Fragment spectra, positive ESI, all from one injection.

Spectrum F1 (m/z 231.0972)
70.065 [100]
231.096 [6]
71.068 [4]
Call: C9H15N2O5+; most likely C9H14N2O5 as [M+H]+. No structure assigned. Retention 10.6 min. CE 50.
Peak formulas, by exact mass: 70.065: C4H8N+; 231.096: C9H15N2O5+ (precursor)

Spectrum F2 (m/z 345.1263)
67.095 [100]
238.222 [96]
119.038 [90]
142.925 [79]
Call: Tentative composition C12H22N2NaO8+. Another ion of the same compound would help confirm this. Some main peaks are unassigned, so the spectrum may be mixed. The spectrum may be mixed. Retention 10.7 min. CE 50.

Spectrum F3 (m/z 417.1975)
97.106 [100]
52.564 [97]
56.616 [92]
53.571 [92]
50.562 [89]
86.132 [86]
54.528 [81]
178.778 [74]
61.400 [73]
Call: Ion formula C17H29N4O8+; adduct and structure open. A better scan would help confirm this. Some main peaks are unassigned, so the spectrum may be mixed. Retention 10.9 min. CE 50.

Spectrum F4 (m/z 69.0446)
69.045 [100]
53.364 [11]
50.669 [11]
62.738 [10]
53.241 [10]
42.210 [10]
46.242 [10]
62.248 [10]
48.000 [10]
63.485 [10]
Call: Tentative composition C3H5N2+. Retention 10.9 min. CE 50.

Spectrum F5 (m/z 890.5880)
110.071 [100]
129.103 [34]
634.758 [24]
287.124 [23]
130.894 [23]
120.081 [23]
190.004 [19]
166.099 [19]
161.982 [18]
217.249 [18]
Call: By mass alone: 120.081 C8H10N+, 110.071 C5H8N3+. Possible markers: 120.081 (phenylalanine immonium), 110.071 (histidine immonium). Retention 10.9 min. CE 50.

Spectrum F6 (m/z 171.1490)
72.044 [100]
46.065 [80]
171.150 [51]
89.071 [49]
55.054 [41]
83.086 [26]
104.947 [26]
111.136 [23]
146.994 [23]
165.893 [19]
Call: [M+H]+ of C9H18N2O, probably 3-Cyclohexyl-1,1-dimethylurea, CN(C)C(=O)NC1CCCCC1. Class: Organic carbonic acids and derivatives. Retention 11.0 min. CE 50.
Chance of each structure for C9H18N2O [M+H]+: 3-Cyclohexyl-1,1-dimethylurea, CN(C)C(=O)NC1CCCCC1 0.90; something else 0.10
Peak formulas, by exact mass: 46.065: C2H8N+; 55.054: C4H7+; 72.044: C3H6NO+ (loss of C6H13N); 83.086: C6H11+ from *C1CCCCC1; 89.071: C3H9N2O+ (loss of C6H10); 171.150: C9H19N2O+ (precursor)

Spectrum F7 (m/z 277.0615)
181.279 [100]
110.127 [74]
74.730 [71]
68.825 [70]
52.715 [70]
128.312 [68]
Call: Ion formula C8H18KN2O4S+; adduct and structure open. Another ion of the same compound would help confirm this. Some main peaks are unassigned, so the spectrum may be mixed. Retention 11.0 min. CE 50.

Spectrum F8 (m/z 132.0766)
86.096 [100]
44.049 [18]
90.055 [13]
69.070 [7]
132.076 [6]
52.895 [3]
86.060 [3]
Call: Ion formula C4H10N3O2+; adduct and structure open. Some main peaks are unassigned, so the spectrum may be mixed. The spectrum may be mixed. Retention 11.0 min. CE 50.

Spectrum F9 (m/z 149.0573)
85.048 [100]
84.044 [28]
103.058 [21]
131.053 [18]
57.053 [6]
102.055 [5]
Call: Tentative composition C7H10NaO2+. Another ion of the same compound would help confirm this. Some main peaks are unassigned, so the spectrum may be mixed. The spectrum may be mixed. Retention 11.0 min. CE 50.

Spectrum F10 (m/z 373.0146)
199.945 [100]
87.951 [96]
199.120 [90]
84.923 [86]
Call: Reads as inorganic or metal-containing ion. Retention 11.1 min. CE 50.

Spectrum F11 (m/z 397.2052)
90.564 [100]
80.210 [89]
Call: Ion formula C16H30N4NaO6+; adduct and structure open. Another ion of the same compound would help confirm this. Some main peaks are unassigned, so the spectrum may be mixed. Retention 11.1 min. CE 50.

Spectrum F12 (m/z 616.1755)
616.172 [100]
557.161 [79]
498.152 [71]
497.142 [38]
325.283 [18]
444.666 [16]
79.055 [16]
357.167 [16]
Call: Formula candidates: C24H36NNaO14P+, score 0.45. Retention 11.2 min. CE 50.

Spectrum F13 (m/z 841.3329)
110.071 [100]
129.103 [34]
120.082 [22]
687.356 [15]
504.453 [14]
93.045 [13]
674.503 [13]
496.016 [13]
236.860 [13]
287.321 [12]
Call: By mass alone: 110.071 C5H8N3+, 93.045 C5H5N2+. Possible markers: 110.071 (histidine immonium). The spectrum may be mixed. Retention 11.3 min. CE 50.

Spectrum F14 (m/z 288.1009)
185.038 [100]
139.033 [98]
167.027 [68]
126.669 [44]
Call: Tentative composition C11H18N3O4S+. Retention 11.3 min. CE 50.
Chance of each structure for C11H14N2O4S [M+NH4]+: CC(O)C1C(=O)N2C(C(=O)O)=C(SC=CN)CC12 0.15; something else 0.85
Peak formulas, by exact mass: 139.033: C6H7N2S+; 167.027: C7H7N2OS+; 185.038: C7H9N2O2S+

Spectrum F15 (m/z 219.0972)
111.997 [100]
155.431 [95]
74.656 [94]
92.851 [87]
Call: Tentative composition C8H15N2O5+. A better scan would help confirm this. Some main peaks are unassigned, so the spectrum may be mixed. Retention 11.4 min. CE 50.

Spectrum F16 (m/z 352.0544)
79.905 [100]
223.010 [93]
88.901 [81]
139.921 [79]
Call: Reads as inorganic or metal-containing ion. Retention 11.4 min. CE 50.

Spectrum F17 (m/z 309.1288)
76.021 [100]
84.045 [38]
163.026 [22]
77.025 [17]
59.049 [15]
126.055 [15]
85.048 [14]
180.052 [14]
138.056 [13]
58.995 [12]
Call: Tentative composition C11H21N2O8+. The call may need more than this one scan. The spectrum may be mixed. Retention 11.4 min. CE 50.

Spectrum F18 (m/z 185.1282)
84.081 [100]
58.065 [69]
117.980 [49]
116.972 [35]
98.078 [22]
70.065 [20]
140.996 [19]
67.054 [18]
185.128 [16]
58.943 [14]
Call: Reads as multiply charged ion. Another ion of the same compound would help confirm this. Retention 11.7 min. CE 50.

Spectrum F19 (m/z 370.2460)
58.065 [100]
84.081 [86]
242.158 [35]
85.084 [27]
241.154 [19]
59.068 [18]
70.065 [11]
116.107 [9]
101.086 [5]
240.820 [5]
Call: By mass alone: 116.107 C6H14NO+, 84.081 C5H10N+, 70.065 C4H8N+, 58.065 C3H8N+. Possible markers: 84.081 (lysine or pipecolate immonium). The spectrum may be mixed. Retention 11.7 min. CE 50.

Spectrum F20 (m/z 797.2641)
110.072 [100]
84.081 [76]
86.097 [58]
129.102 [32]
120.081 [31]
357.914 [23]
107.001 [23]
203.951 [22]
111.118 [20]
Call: By mass alone: 129.102 C6H13N2O+, 120.081 C8H10N+, 110.072 C5H8N3+, 86.097 C5H12N+, 84.081 C5H10N+. Possible markers: 120.081 (phenylalanine immonium), 110.072 (histidine immonium), 86.097 (leucine or isoleucine immonium). Retention 11.7 min. CE 50.

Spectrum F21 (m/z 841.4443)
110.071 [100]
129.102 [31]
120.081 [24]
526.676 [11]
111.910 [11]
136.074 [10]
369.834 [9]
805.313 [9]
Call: By mass alone: 129.102 C6H13N2O+, 120.081 C8H10N+, 110.071 C5H8N3+. Possible markers: 120.081 (phenylalanine immonium), 110.071 (histidine immonium). The spectrum may be mixed. Retention 11.8 min. CE 50.

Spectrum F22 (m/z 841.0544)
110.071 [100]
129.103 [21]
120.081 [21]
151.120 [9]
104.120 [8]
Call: By mass alone: 129.103 C6H13N2O+, 110.071 C5H8N3+. Possible markers: 110.071 (histidine immonium). Retention 11.8 min. CE 50.

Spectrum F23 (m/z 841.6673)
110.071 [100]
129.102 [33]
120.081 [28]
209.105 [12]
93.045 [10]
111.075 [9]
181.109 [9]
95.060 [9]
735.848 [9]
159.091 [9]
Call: By mass alone: 129.102 C6H13N2O+, 120.081 C8H10N+, 110.071 C5H8N3+, 95.060 C5H7N2+, 93.045 C5H5N2+. Possible markers: 120.081 (phenylalanine immonium), 110.071 (histidine immonium). Retention 11.8 min. CE 50.

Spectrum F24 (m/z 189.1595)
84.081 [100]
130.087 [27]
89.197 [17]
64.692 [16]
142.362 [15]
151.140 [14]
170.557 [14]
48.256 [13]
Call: Ion formula C9H21N2O2+; adduct and structure open. Retention 11.9 min. CE 50.
Peak formulas, by exact mass: 84.081: C5H10N+; 130.087: C6H12NO2+ (loss of C3H9N)

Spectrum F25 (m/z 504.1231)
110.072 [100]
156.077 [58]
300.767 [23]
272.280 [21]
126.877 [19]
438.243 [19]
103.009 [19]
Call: By mass alone: 156.077 C6H10N3O2+, 110.072 C5H8N3+. Possible markers: 110.072 (histidine immonium). Retention 12.1 min. CE 50.

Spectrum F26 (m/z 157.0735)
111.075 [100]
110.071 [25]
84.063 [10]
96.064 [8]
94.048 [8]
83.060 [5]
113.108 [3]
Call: By mass alone: 110.071 C5H8N3+, 83.060 C4H7N2+. Possible markers: 110.071 (histidine immonium). The spectrum may be mixed. Retention 12.1 min. CE 50.

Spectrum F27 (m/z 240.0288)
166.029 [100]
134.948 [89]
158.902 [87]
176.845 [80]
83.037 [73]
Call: Tentative composition C13H6NO4+. A better scan would help confirm this. Some main peaks are unassigned, so the spectrum may be mixed. The spectrum may be mixed. Retention 12.1 min. CE 50.

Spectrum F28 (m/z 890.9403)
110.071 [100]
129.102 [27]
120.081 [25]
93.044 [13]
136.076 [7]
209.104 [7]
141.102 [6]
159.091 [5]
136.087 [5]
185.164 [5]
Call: By mass alone: 141.102 C7H13N2O+, 136.076 C8H10NO+, 129.102 C6H13N2O+, 120.081 C8H10N+, 110.071 C5H8N3+, 93.044 C5H5N2+. Possible markers: 120.081 (phenylalanine immonium), 110.071 (histidine immonium). The spectrum may be mixed. Retention 12.2 min. CE 50.

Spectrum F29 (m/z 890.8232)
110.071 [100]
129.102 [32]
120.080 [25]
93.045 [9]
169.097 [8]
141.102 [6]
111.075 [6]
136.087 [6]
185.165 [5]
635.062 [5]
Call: By mass alone: 169.097 C8H13N2O2+, 141.102 C7H13N2O+, 136.087 C7H10N3+, 129.102 C6H13N2O+, 120.080 C8H10N+, 110.071 C5H8N3+, 93.045 C5H5N2+. Possible markers: 120.080 (phenylalanine immonium), 110.071 (histidine immonium). The spectrum may be mixed. Retention 12.2 min. CE 50.

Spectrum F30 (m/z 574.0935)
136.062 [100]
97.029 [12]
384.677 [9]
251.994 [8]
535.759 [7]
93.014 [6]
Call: Tentative composition C16H26N5O14P2+. Retention 12.2 min. CE 50.
Chance of each structure for C16H25N5O14P2 [M+H]+: CC1OC(OP(=O)(O)OP(=O)(O)OCC2OC(n3cnc4c(N)ncnc43)C(O)C2O)C(O)C(O)C1O 0.20; Nc1ncnc2c1ncn2C1OC(COP(=O)(O)OP(=O)(O)C2OC(CO)C(O)C(O)C2O)C(O)C1O 0.05; CC(OP(=O)(OCC1OC(n2cnc3c(N)ncnc32)C(O)C1O)OP(=O)(O)O)C(O)C(O)C(O)C=O 0.03; something else 0.72
Peak formulas, by exact mass: 97.029: C5H5O2+; 136.062: C5H6N5+

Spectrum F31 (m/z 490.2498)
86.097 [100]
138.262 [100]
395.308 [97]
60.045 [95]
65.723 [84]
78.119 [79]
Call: Ion formula C20H36N5O9+; adduct and structure open. A better scan would help confirm this. Some main peaks are unassigned, so the spectrum may be mixed. Retention 12.2 min. CE 50.

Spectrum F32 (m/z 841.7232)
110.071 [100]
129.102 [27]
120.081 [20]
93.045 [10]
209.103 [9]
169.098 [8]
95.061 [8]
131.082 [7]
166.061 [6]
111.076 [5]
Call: By mass alone: 129.102 C6H13N2O+, 120.081 C8H10N+, 110.071 C5H8N3+, 95.061 C5H7N2+, 93.045 C5H5N2+. Possible markers: 120.081 (phenylalanine immonium), 110.071 (histidine immonium). Retention 12.3 min. CE 50.

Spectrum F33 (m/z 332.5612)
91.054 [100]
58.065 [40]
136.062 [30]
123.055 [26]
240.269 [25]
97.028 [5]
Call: By mass alone: 123.055 C6H7N2O+, 97.028 C5H5O2+, 91.054 C7H7+, 58.065 C3H8N+. Possible markers: 91.054 (benzyl or tropylium). The spectrum may be mixed. Retention 12.3 min. CE 50.

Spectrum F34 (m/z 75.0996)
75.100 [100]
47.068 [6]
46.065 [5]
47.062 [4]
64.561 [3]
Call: Ion formula C4H12N+; adduct and structure open. What was isolated is the M+1 isotope of that ion. Retention 12.3 min. CE 50.

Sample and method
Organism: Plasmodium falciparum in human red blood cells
Mass spectrometer: Thermo Orbitrap Exploris 240
Sample metadata: material: red blood cells; time: 12 h; health: infected; dose: 41 µM; strain: PfD7-GFP; chromatography: HILIC; Atlantis Premier BEH Z-HILIC (100 x 2.1mm, 1.7um)
Title: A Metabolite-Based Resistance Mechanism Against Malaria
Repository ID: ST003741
